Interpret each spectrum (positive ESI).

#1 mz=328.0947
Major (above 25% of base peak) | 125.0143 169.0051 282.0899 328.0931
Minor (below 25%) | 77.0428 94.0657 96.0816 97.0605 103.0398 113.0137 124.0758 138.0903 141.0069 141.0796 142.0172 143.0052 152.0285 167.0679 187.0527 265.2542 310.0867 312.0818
Ion formula probably C15H19ClNO5+. Retention 0.8 min.

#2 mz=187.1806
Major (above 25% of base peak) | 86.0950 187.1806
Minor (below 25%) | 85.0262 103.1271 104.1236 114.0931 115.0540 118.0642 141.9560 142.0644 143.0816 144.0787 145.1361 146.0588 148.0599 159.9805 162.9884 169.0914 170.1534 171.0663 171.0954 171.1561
Likely formula C10H22N2O ([M+H]+, ion C10H23N2O+). This scan alone may not settle the call. Retention 0.8 min.
Annotated peaks: m/z 86.0950 C5H12N+; m/z 170.1534 C10H20NO+; m/z 187.1806 C10H23N2O+ (precursor)

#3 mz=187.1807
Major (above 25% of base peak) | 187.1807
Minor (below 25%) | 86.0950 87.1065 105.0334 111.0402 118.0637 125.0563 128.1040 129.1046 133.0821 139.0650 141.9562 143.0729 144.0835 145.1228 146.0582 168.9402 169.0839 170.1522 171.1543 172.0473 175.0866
Likely formula C10H22N2O ([M+H]+, ion C10H23N2O+). Retention 0.8 min.

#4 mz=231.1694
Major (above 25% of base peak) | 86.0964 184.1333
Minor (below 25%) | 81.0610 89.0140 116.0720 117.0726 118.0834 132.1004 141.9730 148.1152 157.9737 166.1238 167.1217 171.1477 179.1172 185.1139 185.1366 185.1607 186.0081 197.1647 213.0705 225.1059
Composition C11H23N2O3+; not identified further. This scan alone may not settle the call. Retention 0.8 min.

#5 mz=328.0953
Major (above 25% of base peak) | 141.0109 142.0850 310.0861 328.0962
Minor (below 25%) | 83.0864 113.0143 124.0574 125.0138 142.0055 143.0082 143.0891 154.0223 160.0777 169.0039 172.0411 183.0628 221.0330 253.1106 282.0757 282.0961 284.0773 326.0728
No formula scored well. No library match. Retention 0.8 min.

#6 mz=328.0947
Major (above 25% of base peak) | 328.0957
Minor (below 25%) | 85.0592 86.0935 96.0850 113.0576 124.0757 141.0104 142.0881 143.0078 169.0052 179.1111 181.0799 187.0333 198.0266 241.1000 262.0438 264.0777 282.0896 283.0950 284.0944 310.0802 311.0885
Neutral losses: CH2O2 + H2O to 264.0777. Low-mass fragments fit 124.0757 C7H10NO+. No formula scored well. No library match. Retention 0.9 min.

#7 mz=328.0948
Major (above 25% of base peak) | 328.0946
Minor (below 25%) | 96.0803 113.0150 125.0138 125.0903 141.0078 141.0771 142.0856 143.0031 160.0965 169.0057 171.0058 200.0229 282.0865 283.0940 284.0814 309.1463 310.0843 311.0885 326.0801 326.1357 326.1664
Neutral losses: C8H13NO5 to 125.0138. Low-mass fragments fit 160.0965 C7H14NO3+, 142.0856 C7H12NO2+, 96.0803 C6H10N+. No formula scored well. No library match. Retention 0.9 min.

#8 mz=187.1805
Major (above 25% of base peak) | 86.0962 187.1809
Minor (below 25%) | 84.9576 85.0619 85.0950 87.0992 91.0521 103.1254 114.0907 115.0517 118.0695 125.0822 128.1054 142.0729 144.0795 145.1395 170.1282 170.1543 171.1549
Composition C10H23N2O+; not identified further. This scan alone may not settle the call. Retention 0.9 min.

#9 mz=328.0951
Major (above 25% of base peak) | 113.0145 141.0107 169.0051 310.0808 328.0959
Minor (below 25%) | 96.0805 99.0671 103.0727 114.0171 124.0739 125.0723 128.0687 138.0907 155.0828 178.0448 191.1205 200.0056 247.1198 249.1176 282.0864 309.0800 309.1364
Low-mass fragments fit 138.0907 C8H12NO+, 96.0805 C6H10N+. No formula scored well. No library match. Retention 0.8 min.

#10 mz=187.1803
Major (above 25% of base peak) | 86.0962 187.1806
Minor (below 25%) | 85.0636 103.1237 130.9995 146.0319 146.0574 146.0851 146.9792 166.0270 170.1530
Likely formula C10H22N2O ([M+H]+, ion C10H23N2O+). Likely class: Carboximidic acids and derivatives. This scan alone may not settle the call. Retention 0.9 min.
Annotated peaks: m/z 85.0636 C5H9O+; m/z 86.0962 C5H12N+; m/z 170.1530 C10H20NO+; m/z 187.1806 C10H23N2O+ (precursor)
Candidates for C10H22N2O [M+H]+, with the chance of each: C5:0 Cadaverine, CCCCC(=O)NCCCCCN (in silico), p=7%; N-(5-aminopentyl)-3-methylbutanamide, CC(C)CC(=O)NCCCCCN (in silico), p=3%; other, p=90%

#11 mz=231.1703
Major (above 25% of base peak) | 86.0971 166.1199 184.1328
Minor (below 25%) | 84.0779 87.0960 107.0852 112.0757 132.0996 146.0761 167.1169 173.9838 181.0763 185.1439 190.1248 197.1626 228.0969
Ion formula probably C11H23N2O3+. Retention 0.8 min.

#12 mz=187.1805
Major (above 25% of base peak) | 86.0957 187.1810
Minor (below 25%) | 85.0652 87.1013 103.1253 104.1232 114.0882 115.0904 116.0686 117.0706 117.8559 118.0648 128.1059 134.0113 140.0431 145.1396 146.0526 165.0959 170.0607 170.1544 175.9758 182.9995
Likely formula C10H22N2O ([M+H]+, ion C10H23N2O+). Likely class: Carboximidic acids and derivatives. This scan alone may not settle the call. Retention 0.8 min.
Annotated peaks: m/z 85.0652 C5H9O+; m/z 86.0957 C5H12N+; m/z 128.1059 C7H14NO+; m/z 187.1810 C10H23N2O+ (precursor)
Candidates for C10H22N2O [M+H]+, with the chance of each: C5:0 Cadaverine, CCCCC(=O)NCCCCCN (in silico), p=7%; N-(5-aminopentyl)-3-methylbutanamide, CC(C)CC(=O)NCCCCCN (in silico), p=3%; other, p=90%

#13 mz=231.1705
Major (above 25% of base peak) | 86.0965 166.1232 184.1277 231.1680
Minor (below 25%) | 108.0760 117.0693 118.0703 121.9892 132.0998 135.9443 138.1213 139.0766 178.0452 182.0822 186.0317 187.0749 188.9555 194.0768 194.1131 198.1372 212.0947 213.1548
Ion formula probably C11H23N2O3+. Retention 0.8 min.

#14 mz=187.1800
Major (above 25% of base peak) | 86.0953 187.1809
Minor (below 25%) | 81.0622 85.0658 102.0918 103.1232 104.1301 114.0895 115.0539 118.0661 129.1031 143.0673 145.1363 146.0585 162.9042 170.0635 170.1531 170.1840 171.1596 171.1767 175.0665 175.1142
Likely formula C10H22N2O ([M+H]+, ion C10H23N2O+). This scan alone may not settle the call. Retention 0.9 min.
Annotated peaks: m/z 86.0953 C5H12N+; m/z 102.0918 C5H12NO+; m/z 103.1232 C5H15N2+; m/z 170.1531 C10H20NO+; m/z 187.1809 C10H23N2O+ (precursor)

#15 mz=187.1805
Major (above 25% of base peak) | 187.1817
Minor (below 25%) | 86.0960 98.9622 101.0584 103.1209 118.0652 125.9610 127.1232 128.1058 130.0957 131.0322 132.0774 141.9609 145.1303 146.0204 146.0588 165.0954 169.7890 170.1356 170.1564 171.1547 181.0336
Neutral losses: C3H9N to 128.1058. Low-mass fragments fit 127.1232 C7H15N2+, 86.0960 C5H12N+. Possible markers: 86.0960 (leucine or isoleucine immonium). No formula scored well. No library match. Retention 0.8 min.

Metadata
Organism: Homo sapiens
Instrument: maXis
Clinical group: liver cirrhosis
Extract: methanol-water (1:1)
Material: feces
Method: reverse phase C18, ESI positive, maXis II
Title: twin study
